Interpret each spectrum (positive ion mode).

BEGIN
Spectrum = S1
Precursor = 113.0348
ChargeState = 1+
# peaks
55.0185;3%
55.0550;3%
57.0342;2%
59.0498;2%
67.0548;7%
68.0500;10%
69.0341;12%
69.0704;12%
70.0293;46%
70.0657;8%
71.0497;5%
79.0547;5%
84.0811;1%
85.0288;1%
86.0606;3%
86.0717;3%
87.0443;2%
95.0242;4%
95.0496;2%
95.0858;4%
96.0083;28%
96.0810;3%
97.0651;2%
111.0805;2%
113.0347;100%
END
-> Likely Uracil, O=c1cc[nH]c(=O)[nH]1 (C4H4N2O2, [M+H]+). Retention 2 s.
Structure candidates for C4H4N2O2 [M+H]+, most likely first: Uracil, O=c1cc[nH]c(=O)[nH]1 (71%) | not listed (29%)
Annotated peaks: 113.0347 precursor | 96.0083 C4H2NO2+ (loss of NH3) | 95.0242 C4H3N2O+ (loss of H2O) | 70.0293 C3H4NO+ (loss of HNCO) | 55.0185 C3H3O+ (loss of CH2N2O)

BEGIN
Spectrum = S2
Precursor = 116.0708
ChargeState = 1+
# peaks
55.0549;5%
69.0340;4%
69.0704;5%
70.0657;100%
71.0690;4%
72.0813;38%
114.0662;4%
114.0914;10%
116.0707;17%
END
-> Tentatively Proline, O=C(O)C1CCCN1 (C5H9NO2, [M+H]+). Class: Carboxylic acids and derivatives. Retention 2 s.
Structure candidates for C5H9NO2 [M+H]+, most likely first: Proline, O=C(O)C1CCCN1 (68%) | 2-imino-3-methylbutanoic acid, CC(C)C(=N)C(=O)O (4%) | 2-(prop-1-enylamino)acetic acid, CC=CNCC(=O)O (3%) | not listed (25%)
Annotated peaks: 116.0707 precursor | 72.0813 C4H10N+ (loss of CO2) | 70.0657 C4H8N+ (loss of CH2O2) | 55.0549 C4H7+ (loss of CH3NO2)

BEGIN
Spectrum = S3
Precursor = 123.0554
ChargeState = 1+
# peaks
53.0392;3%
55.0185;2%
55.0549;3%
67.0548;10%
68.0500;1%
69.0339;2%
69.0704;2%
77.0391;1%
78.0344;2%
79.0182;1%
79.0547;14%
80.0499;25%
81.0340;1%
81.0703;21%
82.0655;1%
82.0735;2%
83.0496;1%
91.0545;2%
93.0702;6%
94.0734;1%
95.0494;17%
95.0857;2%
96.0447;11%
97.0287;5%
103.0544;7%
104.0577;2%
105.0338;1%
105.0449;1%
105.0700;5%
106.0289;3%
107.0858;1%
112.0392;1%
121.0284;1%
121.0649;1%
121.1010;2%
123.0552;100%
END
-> Likely Nicotinamide, NC(=O)c1cccnc1 (C6H6N2O, [M+H]+). Retention 2 s.

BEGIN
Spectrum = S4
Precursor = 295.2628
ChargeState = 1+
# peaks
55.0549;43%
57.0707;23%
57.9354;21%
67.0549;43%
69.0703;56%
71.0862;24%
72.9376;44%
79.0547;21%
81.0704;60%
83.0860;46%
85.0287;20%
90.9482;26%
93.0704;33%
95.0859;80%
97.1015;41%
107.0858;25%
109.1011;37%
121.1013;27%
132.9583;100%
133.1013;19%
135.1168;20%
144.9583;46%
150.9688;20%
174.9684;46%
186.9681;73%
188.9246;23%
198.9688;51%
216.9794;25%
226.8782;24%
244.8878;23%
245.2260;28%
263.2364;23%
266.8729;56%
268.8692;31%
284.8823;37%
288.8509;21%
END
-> Mass differences fit CH4O to 263.2364. By mass alone: 135.1168 C10H15+, 109.1011 C8H13+, 107.0858 C8H11+, 97.1015 C7H13+, 95.0859 C7H11+, 93.0704 C7H9+, 85.0287 C4H5O2+, 83.0860 C6H11+, 81.0704 C6H9+, 79.0547 C6H7+, 71.0862 C5H11+, 69.0703 C5H9+, 67.0549 C5H7+, 55.0549 C4H7+. Retention 13 s.

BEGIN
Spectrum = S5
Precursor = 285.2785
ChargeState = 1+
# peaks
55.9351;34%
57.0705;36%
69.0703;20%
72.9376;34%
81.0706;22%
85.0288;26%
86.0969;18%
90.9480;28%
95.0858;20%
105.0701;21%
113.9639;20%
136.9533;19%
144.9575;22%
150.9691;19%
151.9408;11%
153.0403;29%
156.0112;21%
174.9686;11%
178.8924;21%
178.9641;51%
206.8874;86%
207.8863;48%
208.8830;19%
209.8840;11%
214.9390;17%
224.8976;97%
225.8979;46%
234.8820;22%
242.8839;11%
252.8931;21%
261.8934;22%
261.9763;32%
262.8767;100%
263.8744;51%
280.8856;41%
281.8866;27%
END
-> By mass alone: 85.0288 C4H5O2+, 81.0706 C6H9+, 69.0703 C5H9+, 57.0705 C4H9+. Retention 13 s.

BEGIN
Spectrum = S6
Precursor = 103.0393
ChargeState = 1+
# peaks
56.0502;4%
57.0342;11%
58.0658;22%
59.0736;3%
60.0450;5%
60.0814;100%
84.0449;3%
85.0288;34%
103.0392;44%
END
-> Ion formula probably C4H7O3+. A better scan would help confirm this. Some main peaks are unassigned, so the spectrum may be mixed. Retention 14 s.

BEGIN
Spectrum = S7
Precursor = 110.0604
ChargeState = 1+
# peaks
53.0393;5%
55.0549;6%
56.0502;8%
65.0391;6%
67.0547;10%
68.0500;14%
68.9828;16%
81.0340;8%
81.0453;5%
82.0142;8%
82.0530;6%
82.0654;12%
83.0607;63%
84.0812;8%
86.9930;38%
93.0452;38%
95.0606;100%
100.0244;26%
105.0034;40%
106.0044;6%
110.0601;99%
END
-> Ion formula probably C6H8NO+. Some main peaks are unassigned, so the spectrum may be mixed. Retention 15 s.

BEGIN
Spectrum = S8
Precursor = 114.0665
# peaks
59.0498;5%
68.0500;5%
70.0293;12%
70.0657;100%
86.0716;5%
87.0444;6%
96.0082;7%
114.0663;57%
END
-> C4H8N3O+; most likely C4H7N3O as [M+H]+. No structure assigned. Retention 23 s.

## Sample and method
Sample origin: Mus musculus
Mass spectrometer: Q Exactive Plus
Study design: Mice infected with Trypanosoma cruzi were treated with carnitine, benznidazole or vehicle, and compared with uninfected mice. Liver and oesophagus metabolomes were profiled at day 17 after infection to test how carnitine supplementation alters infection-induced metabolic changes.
Treatment: uninfected, no treatment
Time: 17 days after infection
Method: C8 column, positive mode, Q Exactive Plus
Strain: C3H/HeJ
Material: oesophagus
Health: healthy
Study: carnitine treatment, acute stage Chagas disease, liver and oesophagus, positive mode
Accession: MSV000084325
